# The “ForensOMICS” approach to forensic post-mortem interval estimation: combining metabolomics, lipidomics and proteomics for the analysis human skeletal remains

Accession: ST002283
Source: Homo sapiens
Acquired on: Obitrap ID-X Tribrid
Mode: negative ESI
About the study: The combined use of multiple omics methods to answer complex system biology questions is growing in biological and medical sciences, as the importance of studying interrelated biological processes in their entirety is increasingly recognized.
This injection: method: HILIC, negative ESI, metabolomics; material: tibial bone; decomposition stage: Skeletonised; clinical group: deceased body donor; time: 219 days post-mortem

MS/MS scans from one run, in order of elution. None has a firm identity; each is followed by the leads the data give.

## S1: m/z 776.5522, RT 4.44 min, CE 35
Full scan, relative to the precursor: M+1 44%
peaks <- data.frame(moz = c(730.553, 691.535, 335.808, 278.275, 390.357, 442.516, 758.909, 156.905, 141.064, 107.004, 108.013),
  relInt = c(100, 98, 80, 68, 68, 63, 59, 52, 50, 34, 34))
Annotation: Best ion formula, uncertain: C41H78NO12-.

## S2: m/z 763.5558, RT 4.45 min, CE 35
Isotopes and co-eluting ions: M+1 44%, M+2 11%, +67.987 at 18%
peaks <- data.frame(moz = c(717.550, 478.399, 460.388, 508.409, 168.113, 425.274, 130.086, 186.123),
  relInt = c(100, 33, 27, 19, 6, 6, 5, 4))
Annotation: Best ion formula, uncertain: C42H75N4O8-. (p = 0.55).
Annotated peaks: 130.086 = C6H12NO2- | 168.113 = C8H14N3O- | 186.123 = C8H16N3O2- | 425.274 = C21H37N4O5- | 460.388 = C28H50N3O2- | 478.399 = C28H52N3O3- | 717.550 = C41H73N4O6-

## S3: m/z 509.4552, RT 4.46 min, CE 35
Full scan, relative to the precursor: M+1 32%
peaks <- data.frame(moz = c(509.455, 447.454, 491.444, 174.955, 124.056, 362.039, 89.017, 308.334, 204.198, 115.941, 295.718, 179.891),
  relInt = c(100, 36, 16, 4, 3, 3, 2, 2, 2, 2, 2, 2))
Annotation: Ion C32H61O4-, likely [M-H]- of C32H62O4; structure open. Likely class: Fatty Acyls. This scan alone may not settle the call. (p = 0.74).
Annotated peaks: 447.454 = C31H59O- | 491.444 = C32H59O3- | 509.455 = precursor

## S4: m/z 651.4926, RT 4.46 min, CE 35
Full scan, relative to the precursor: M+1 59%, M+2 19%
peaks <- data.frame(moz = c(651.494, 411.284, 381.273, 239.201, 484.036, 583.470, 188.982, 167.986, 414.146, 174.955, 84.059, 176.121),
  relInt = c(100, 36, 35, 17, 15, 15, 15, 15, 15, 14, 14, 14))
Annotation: Best ion formula, uncertain: C37H67N2O7-. (p = 0.52).
Possible structures for C37H68N2O7 [M-H]- (probability): CCCCCC=CCCCCCCCC(=O)OC(CCCCCCCC)CCCCCCCC(=O)NCC(=O)NC(CO)C(=O)O (0.43) | not listed (0.57)
Annotated peaks: 239.201 = C15H27O2- | 381.273 = C21H37N2O4- | 411.284 = C22H39N2O5- | 583.470 = C33H63N2O6- | 651.494 = precursor

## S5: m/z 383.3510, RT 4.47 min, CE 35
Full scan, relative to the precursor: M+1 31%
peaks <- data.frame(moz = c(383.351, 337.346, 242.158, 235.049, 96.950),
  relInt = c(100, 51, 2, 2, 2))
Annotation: Best ion formula, uncertain: C24H47O3-. (p = 0.76).
Annotated peaks: 337.346 = C23H45O- | 383.351 = precursor

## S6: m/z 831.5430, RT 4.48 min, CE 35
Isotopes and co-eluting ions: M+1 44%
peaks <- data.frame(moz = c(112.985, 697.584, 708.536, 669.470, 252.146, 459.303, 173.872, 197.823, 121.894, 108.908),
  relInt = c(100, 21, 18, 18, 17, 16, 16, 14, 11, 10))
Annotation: Best ion formula, uncertain: C41H81N2NaO11P-. This ion alone may not settle the call. (p = 0.67).
Annotated peaks: 112.985 = C2H2NaO4- | 252.146 = C10H22NO6- | 708.536 = C39H75NNaO8-

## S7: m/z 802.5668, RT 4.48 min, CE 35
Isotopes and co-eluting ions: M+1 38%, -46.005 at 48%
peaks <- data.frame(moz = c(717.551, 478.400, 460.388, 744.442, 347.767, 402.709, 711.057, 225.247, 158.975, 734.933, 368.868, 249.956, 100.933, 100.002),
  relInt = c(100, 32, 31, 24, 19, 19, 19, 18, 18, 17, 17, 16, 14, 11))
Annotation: No annotation.

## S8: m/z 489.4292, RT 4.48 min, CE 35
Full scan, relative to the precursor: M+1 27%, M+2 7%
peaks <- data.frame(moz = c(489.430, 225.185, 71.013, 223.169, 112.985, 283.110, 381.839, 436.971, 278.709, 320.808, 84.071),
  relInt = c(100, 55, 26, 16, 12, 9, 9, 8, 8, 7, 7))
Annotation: Best ion formula, uncertain: C32H57O3-. This scan alone may not settle the call. (p = 0.76).
Annotated peaks: 71.013 = C3H3O2- | 223.169 = C14H23O2- | 225.185 = C14H25O2- | 489.430 = precursor

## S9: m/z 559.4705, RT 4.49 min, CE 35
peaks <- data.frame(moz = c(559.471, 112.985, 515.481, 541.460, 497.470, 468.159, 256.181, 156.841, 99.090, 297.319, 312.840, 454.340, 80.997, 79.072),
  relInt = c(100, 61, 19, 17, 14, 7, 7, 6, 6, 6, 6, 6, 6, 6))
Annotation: Ion C36H63O4-, likely [M-H]- of C36H64O4; structure open. The spectrum may be mixed.

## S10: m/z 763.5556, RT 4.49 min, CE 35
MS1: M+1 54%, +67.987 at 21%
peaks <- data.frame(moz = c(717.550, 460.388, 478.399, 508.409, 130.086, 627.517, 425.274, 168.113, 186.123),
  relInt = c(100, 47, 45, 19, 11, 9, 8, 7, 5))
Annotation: Best ion formula, uncertain: C42H75N4O8-. (p = 0.55).
Annotated peaks: 130.086 = C6H12NO2- | 168.113 = C8H14N3O- | 186.123 = C8H16N3O2- | 425.274 = C21H37N4O5- | 460.388 = C28H50N3O2- | 478.399 = C28H52N3O3- | 717.550 = C41H73N4O6-

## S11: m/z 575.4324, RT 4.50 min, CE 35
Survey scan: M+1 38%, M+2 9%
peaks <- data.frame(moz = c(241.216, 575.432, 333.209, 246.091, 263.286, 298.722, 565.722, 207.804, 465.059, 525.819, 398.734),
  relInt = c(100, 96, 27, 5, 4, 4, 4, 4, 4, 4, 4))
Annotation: Best ion formula, uncertain: C35H59O6-. (p = 0.66).
Annotated peaks: 241.216 = C15H29O2- | 333.209 = C20H29O4- | 575.432 = precursor

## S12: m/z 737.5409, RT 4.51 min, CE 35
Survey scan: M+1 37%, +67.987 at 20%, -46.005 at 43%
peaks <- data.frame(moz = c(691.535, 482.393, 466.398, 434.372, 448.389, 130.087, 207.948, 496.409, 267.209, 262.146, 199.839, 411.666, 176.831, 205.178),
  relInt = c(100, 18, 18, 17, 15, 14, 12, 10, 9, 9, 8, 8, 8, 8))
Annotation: Best ion formula, uncertain: C40H73N4O8-. This scan alone may not settle the call. (p = 0.78).
Annotated peaks: 130.087 = C6H12NO2- | 262.146 = C15H20NO3- | 434.372 = C26H48N3O2- | 448.389 = C27H50N3O2- | 466.398 = C27H52N3O3- | 482.393 = C27H52N3O4- | 496.409 = C28H54N3O4- | 691.535 = C39H71N4O6-

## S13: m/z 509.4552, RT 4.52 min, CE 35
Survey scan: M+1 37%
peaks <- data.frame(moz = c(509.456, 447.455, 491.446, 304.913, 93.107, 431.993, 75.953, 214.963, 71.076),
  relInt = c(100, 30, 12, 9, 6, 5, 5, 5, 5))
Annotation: Ion C32H61O4-, likely [M-H]- of C32H62O4; structure open. Likely class: Fatty Acyls. This scan alone may not settle the call. (p = 0.74).
Annotated peaks: 447.455 = C31H59O- | 491.446 = C32H59O3- | 509.456 = precursor

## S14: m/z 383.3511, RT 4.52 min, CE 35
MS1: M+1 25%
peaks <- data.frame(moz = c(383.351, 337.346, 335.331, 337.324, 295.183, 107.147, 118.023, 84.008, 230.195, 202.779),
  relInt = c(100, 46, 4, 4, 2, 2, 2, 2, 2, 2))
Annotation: Ion formula C24H47O3-; adduct and structure open. Likely class: Fatty Acyls. This scan alone may not settle the call. (p = 0.97).
Annotated peaks: 335.331 = C23H43O- | 337.346 = C23H45O- | 383.351 = precursor

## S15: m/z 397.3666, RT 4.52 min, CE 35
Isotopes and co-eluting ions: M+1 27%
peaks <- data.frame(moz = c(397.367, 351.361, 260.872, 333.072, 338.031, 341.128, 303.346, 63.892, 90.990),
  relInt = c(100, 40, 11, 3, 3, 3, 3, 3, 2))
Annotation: Best ion formula, uncertain: C25H49O3-. (p = 0.88).
Annotated peaks: 351.361 = C24H47O- | 397.367 = precursor

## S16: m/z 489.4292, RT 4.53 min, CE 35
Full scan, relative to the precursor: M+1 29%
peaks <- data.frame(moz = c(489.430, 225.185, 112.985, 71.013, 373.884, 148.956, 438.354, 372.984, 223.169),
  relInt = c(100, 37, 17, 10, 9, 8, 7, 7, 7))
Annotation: Best ion formula, uncertain: C32H57O3-. This scan alone may not settle the call. (p = 0.89).
Annotated peaks: 71.013 = C3H3O2- | 223.169 = C14H23O2- | 225.185 = C14H25O2- | 489.430 = precursor

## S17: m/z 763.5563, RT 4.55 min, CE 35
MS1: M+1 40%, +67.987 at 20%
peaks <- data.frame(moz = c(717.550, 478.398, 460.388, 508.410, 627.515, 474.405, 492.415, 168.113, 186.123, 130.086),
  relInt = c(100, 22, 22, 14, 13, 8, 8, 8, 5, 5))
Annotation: Best ion formula, uncertain: C42H75N4O8-. (p = 0.55).
Annotated peaks: 130.086 = C6H12NO2- | 168.113 = C8H14N3O- | 186.123 = C8H16N3O2- | 460.388 = C28H50N3O2- | 474.405 = C29H52N3O2- | 478.398 = C28H52N3O3- | 717.550 = C41H73N4O6-

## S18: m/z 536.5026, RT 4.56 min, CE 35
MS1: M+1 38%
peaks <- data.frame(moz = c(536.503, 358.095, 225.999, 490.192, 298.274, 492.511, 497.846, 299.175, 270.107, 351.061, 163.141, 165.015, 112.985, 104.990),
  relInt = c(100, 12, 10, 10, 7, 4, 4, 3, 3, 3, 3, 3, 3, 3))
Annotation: Ion C34H66NO3-, likely [M-H]- of C34H67NO3; structure open.

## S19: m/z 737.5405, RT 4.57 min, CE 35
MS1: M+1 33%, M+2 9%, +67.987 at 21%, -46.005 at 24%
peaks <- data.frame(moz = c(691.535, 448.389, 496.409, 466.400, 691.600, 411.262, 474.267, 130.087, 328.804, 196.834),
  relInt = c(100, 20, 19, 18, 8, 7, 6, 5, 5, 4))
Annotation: Best ion formula, uncertain: C40H73N4O8-. (p = 0.80).
Annotated peaks: 130.087 = C6H12NO2- | 411.262 = C20H35N4O5- | 448.389 = C27H50N3O2- | 691.535 = C39H71N4O6-

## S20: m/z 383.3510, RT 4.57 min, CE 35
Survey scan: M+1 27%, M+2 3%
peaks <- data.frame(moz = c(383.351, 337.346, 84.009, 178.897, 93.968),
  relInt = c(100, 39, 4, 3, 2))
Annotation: Best ion formula, uncertain: C24H47O3-. Likely class: Fatty Acyls. (p = 0.62).
Annotated peaks: 337.346 = C23H45O- | 383.351 = precursor

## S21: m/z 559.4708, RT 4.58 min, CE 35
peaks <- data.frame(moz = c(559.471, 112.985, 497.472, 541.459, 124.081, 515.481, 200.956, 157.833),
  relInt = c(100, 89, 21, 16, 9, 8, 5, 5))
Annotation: Ion C36H63O4-, likely [M-H]- of C36H64O4; structure open. The spectrum may be mixed.

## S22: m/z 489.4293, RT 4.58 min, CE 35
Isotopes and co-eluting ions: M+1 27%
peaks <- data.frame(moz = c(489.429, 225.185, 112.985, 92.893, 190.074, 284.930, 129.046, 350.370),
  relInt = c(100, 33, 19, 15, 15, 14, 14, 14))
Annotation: Best ion formula, uncertain: C32H57O3-. This scan alone may not settle the call.

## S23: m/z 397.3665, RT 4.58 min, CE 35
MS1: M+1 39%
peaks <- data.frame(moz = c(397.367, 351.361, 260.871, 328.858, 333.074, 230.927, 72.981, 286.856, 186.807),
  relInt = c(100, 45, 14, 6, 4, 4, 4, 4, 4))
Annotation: Best ion formula, uncertain: C25H49O3-. Likely class: Fatty Acyls. (p = 0.88).
Annotated peaks: 351.361 = C24H47O- | 397.367 = precursor

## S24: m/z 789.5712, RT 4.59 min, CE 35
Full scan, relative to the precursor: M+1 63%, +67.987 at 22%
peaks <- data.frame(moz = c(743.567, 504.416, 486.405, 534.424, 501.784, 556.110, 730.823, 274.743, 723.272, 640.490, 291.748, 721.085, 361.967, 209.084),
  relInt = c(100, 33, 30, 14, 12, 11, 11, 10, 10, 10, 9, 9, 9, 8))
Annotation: Precursor loses CH2O2 to 743.567.

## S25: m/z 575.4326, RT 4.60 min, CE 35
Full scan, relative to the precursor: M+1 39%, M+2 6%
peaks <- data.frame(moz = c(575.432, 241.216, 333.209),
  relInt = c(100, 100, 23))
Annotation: Best ion formula, uncertain: C35H59O6-. (p = 0.58).
Annotated peaks: 241.216 = C15H29O2- | 333.209 = C20H29O4- | 575.432 = precursor

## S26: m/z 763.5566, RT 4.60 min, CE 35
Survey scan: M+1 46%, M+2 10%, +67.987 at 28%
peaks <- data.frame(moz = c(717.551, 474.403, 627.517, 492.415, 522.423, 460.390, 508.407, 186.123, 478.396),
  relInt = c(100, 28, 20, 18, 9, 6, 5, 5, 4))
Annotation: Best ion formula, uncertain: C40H80N2O9P-. This scan alone may not settle the call. (p = 0.76).
Annotated peaks: 460.390 = C26H55NO3P- | 474.403 = C27H57NO3P- | 492.415 = C27H59NO4P- | 717.551 = C39H78N2O7P-

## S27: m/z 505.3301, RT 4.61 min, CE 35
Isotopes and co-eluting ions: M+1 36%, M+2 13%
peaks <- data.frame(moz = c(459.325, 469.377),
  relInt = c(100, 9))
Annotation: Ion formula C33H45O4-; adduct and structure open. This scan alone may not settle the call. (p = 0.94).
Annotated peaks: 459.325 = C32H43O2-

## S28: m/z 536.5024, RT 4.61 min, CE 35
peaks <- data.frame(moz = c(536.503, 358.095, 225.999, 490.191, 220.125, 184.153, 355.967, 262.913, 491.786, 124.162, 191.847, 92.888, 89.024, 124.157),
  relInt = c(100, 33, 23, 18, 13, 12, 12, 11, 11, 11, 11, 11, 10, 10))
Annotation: Best ion formula, uncertain: C34H66NO3-. This scan alone may not settle the call. Much of the strong signal is not assigned to this ion. The spectrum may be mixed.

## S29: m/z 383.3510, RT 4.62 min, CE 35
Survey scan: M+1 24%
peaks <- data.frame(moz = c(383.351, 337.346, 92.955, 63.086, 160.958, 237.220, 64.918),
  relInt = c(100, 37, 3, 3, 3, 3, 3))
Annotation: Best ion formula, uncertain: C24H47O3-. (p = 0.81).
Annotated peaks: 237.220 = C16H29O- | 337.346 = C23H45O- | 383.351 = precursor
